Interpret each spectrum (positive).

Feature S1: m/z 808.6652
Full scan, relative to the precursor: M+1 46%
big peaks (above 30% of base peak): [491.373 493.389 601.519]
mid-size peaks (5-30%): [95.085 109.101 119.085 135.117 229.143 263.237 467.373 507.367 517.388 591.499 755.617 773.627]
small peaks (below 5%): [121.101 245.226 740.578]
Tentative composition C48H90NO8+. tR 419 s. CE 35.
Peak formulas, by exact mass: 773.627 = C48H85O7+ (loss of H2O + NH3) | 755.617 = C48H83O6+ (loss of 2 H2O + NH3) | 601.519 = C39H69O4+ | 591.499 = C37H67O5+ | 507.367 = C30H51O6+ | 493.389 = C30H53O5+ | 491.373 = C30H51O5+ | 467.373 = C28H51O5+ | 263.237 = C18H31O+ | 245.226 = C18H29+ | 229.143 = C12H21O4+ | 119.085 = C9H11+ | 109.101 = C8H13+ | 95.085 = C7H11+

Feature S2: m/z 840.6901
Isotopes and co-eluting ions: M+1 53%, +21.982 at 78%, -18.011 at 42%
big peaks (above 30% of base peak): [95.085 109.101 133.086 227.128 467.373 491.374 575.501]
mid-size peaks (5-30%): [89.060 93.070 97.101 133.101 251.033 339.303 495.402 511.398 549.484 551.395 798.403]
Low-mass fragments fit 109.101 C8H13+, 97.101 C7H13+, 95.085 C7H11+, 93.070 C7H9+, 89.060 C4H9O2+. Often a marker: 89.060 (polyethylene glycol unit); isomers are possible. Formula: undetermined. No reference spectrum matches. tR 419 s. CE 35.

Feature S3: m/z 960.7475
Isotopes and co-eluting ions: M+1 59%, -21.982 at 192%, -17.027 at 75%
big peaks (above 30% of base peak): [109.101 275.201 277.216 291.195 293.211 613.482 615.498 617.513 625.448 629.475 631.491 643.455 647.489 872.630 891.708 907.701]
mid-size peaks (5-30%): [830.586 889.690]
Low-mass fragments fit 109.101 C8H13+. Formula: undetermined. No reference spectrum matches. tR 419 s. CE 35.

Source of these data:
Organism or sample type: Homo sapiens
MS platform: Obitrap ID-X Tribrid
Study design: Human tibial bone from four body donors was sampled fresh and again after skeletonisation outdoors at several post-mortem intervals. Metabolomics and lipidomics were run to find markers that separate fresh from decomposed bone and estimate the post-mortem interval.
This injection: method: reversed-phase C18, positive ESI, lipidomics; decomposition stage: Skeletonised; time: 872 days post-mortem; clinical group: deceased body donor; material: tibial bone
Data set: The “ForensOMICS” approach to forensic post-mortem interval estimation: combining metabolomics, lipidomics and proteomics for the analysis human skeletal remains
